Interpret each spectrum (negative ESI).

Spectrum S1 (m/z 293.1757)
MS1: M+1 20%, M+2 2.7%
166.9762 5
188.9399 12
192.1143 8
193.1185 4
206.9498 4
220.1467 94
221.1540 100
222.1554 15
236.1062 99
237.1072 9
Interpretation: [M-H]- of C17H26O4; a weak lead is CC(C)(C)C1=CC(O)(CCC(=O)O)C=C(C(C)(C)C)C1=O or something close to it. Confidence 0.51. Observed at 5.4 min.
Structure candidates for C17H26O4 [M-H]-, most likely first: CC(C)(C)C1=CC(O)(CCC(=O)O)C=C(C(C)(C)C)C1=O (44%); 2-(3,5-ditert-butyl-4-hydroxyphenoxy)propanoic acid, CC(Oc1cc(C(C)(C)C)c(O)c(C(C)(C)C)c1)C(=O)O (10%); none of these (46%)
Peaks: 220.1467 = C14H20O2-•; 221.1540 = C14H21O2- loss of C3H4O2; 236.1062 = C13H16O4-•

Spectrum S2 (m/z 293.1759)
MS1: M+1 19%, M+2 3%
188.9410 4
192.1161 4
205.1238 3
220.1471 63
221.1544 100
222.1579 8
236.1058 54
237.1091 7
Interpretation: [M-H]- of C17H26O4; a weak lead is CC(C)(C)C1=CC(O)(CCC(=O)O)C=C(C(C)(C)C)C1=O or something close to it. Confidence 0.51. Observed at 5.4 min.
Structure candidates for C17H26O4 [M-H]-, most likely first: CC(C)(C)C1=CC(O)(CCC(=O)O)C=C(C(C)(C)C)C1=O (44%); 2-(3,5-ditert-butyl-4-hydroxyphenoxy)propanoic acid, CC(Oc1cc(C(C)(C)C)c(O)c(C(C)(C)C)c1)C(=O)O (10%); none of these (46%)
Peaks: 220.1471 = C14H20O2-•; 221.1544 = C14H21O2- loss of C3H4O2; 236.1058 = C13H16O4-•

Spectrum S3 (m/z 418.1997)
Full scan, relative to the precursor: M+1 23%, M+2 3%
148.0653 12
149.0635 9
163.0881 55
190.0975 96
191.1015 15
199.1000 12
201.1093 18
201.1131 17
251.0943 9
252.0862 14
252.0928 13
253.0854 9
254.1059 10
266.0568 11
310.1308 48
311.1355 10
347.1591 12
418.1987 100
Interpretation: Ion C22H24N7O2-, likely [M-H]- of C22H25N7O2; structure open. Confidence 0.73. Observed at 5.5 min.
Peaks: 163.0881 = C9H11N2O-; 190.0975 = C8H10N6-•; 251.0943 = C14H11N4O-; 253.0854 = C12H9N6O-; 310.1308 = C16H16N5O2-; 418.1987 = precursor

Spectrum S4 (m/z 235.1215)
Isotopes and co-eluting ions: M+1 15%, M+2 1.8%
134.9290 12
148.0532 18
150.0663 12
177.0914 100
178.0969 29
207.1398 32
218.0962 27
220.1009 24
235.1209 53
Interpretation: Best ion formula, uncertain: C11H15N4O2-. This scan alone may not settle the call. Observed at 6.3 min.

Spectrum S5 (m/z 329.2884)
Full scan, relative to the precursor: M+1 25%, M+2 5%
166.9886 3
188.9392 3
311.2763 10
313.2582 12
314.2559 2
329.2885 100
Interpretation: Best ion formula, uncertain: C20H39O3-. What was isolated is the M+2 isotope of that ion. Observed at 8.3 min.

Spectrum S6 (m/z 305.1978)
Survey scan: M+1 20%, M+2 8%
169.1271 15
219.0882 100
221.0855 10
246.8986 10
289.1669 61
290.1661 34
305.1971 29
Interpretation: Best ion formula, uncertain: C15H29O6-. This scan alone may not settle the call. Confidence 0.79. Observed at 8.4 min.
Peaks: 219.0882 = C9H15O6- loss of C6H14; 289.1669 = C14H25O6- loss of CH4; 305.1971 = precursor

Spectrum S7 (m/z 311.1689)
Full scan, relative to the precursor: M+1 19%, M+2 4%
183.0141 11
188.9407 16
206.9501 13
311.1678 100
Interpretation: Composition C17H27O3S-; not identified further. This scan alone may not settle the call. Observed at 6.9 min.

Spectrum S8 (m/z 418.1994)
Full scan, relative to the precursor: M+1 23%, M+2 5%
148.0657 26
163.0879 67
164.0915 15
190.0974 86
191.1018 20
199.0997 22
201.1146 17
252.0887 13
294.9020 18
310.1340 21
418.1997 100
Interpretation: Ion C22H24N7O2-, likely [M-H]- of C22H25N7O2; structure open. Confidence 0.76. Observed at 5.4 min.
Peaks: 163.0879 = C9H11N2O-; 190.0974 = C8H10N6-•; 199.0997 = C11H11N4-; 201.1146 = C11H13N4-; 252.0887 = C13H10N5O-; 418.1997 = precursor

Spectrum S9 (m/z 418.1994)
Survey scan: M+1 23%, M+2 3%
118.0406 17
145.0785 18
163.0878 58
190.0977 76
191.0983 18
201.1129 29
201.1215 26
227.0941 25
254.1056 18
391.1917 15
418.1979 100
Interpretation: Ion C22H24N7O2-, likely [M-H]- of C22H25N7O2; structure open. This scan alone may not settle the call. Confidence 0.71. Observed at 5.5 min.
Peaks: 118.0406 = C6H4N3-; 163.0878 = C9H11N2O-; 227.0941 = C12H11N4O-; 254.1056 = C13H12N5O-; 418.1979 = precursor

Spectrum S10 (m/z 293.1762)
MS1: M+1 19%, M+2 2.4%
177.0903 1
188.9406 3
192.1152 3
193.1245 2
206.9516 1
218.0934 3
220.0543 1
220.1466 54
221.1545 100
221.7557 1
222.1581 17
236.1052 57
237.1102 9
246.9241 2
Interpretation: [M-H]- of C17H26O4; a weak lead is CC(C)(C)C1=CC(O)(CCC(=O)O)C=C(C(C)(C)C)C1=O or something close to it. Confidence 0.51. Observed at 5.5 min.
Structure candidates for C17H26O4 [M-H]-, most likely first: CC(C)(C)C1=CC(O)(CCC(=O)O)C=C(C(C)(C)C)C1=O (44%); 2-(3,5-ditert-butyl-4-hydroxyphenoxy)propanoic acid, CC(Oc1cc(C(C)(C)C)c(O)c(C(C)(C)C)c1)C(=O)O (10%); none of these (46%)
Peaks: 220.1466 = C14H20O2-•; 221.1545 = C14H21O2- loss of C3H4O2; 236.1052 = C13H16O4-•

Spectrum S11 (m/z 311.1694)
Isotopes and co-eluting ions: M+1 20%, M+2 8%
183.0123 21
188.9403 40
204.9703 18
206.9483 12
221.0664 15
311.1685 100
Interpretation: Composition C17H27O3S-; not identified further. This scan alone may not settle the call. Observed at 6.9 min.

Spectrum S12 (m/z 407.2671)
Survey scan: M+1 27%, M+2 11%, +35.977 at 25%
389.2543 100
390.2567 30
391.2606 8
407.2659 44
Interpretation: Best ion formula, uncertain: C20H39O8-. This scan alone may not settle the call. Confidence 0.80. Observed at 8.3 min.
Peaks: 389.2543 = C20H37O7- loss of H2O; 407.2659 = precursor

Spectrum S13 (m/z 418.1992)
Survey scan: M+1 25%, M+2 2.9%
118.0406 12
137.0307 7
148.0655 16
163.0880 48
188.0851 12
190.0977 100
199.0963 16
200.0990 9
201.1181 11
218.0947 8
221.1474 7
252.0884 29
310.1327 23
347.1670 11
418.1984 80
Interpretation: Ion C22H24N7O2-, likely [M-H]- of C22H25N7O2; structure open. Confidence 0.74. Observed at 5.5 min.
Peaks: 118.0406 = C6H4N3-; 163.0880 = C9H11N2O-; 188.0851 = C12H12O2-•; 252.0884 = C13H10N5O-; 418.1984 = precursor

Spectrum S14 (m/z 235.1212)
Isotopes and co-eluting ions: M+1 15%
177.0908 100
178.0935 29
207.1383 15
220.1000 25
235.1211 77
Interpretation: Best ion formula, uncertain: C11H15N4O2-. This scan alone may not settle the call. Confidence 0.77. Observed at 6.3 min.
Peaks: 177.0908 = C9H11N3O-•; 235.1211 = precursor

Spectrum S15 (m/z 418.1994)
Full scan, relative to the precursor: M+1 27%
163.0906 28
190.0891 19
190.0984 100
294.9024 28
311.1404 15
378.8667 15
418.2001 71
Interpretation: Best ion formula, uncertain: C22H24N7O2-. This scan alone may not settle the call. Observed at 5.4 min.

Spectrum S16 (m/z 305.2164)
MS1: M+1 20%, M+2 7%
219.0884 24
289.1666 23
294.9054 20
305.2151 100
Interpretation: Best ion formula, uncertain: C16H33O3S-. Another ion of the same compound would help confirm this. Observed at 7.0 min.

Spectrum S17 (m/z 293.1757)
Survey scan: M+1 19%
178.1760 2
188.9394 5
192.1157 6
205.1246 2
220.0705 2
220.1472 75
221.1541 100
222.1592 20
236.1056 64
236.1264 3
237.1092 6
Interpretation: [M-H]- of C17H26O4; a weak lead is CC(C)(C)C1=CC(O)(CCC(=O)O)C=C(C(C)(C)C)C1=O or something close to it. Confidence 0.51. Observed at 5.5 min.
Structure candidates for C17H26O4 [M-H]-, most likely first: CC(C)(C)C1=CC(O)(CCC(=O)O)C=C(C(C)(C)C)C1=O (44%); 2-(3,5-ditert-butyl-4-hydroxyphenoxy)propanoic acid, CC(Oc1cc(C(C)(C)C)c(O)c(C(C)(C)C)c1)C(=O)O (10%); none of these (46%)
Peaks: 220.1472 = C14H20O2-•; 221.1541 = C14H21O2- loss of C3H4O2; 236.1056 = C13H16O4-•

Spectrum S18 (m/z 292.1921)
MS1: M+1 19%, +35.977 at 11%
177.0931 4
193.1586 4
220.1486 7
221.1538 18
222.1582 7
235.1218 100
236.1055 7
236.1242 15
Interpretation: Formula candidates: C17H26NO3- (score 0.44, explains 33%). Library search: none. Observed at 6.3 min.

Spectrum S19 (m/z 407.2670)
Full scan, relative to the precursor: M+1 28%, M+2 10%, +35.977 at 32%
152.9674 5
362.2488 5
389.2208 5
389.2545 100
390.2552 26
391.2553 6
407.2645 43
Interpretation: Best ion formula, uncertain: C20H39O8-. This scan alone may not settle the call. Confidence 0.80. Observed at 8.4 min.
Peaks: 152.9674 = C2HO8-; 389.2545 = C20H37O7- loss of H2O; 407.2645 = precursor

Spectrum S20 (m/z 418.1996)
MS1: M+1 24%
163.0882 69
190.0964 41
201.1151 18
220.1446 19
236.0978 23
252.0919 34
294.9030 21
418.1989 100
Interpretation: Ion C22H24N7O2-, likely [M-H]- of C22H25N7O2; structure open. Confidence 0.71. Observed at 5.4 min.
Peaks: 163.0882 = C9H11N2O-; 190.0964 = C8H10N6-•; 201.1151 = C11H13N4-; 220.1446 = C10H16N6-•; 418.1989 = precursor

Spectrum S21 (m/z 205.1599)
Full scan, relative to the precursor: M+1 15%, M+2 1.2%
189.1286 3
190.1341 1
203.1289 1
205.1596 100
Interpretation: [M-H]- of C14H22O; a weak lead is 2,4-di-tert-Butylphenol, CC(C)(C)c1ccc(O)c(C(C)(C)C)c1 or something close to it. Confidence 0.52. Observed at 8.3 min.
Structure candidates for C14H22O [M-H]-, most likely first: 2,4-di-tert-Butylphenol, CC(C)(C)c1ccc(O)c(C(C)(C)C)c1 (30%); 2,6-Di-tert-butylphenol, CC(C)(C)c1cccc(C(C)(C)C)c1O (30%); 2,5-Di-tert-butylphenol, CC(C)(C)c1ccc(C(C)(C)C)c(O)c1 (11%); none of these (29%)
Peaks: 189.1286 = C13H17O- loss of CH4; 205.1596 = precursor

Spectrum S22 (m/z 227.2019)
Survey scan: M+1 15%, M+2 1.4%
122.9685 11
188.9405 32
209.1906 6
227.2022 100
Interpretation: Best ion formula, uncertain: C14H27O2-. Observed at 8.0 min.

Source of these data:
MS platform: Bruker timsTOF
Run type: blank
Title: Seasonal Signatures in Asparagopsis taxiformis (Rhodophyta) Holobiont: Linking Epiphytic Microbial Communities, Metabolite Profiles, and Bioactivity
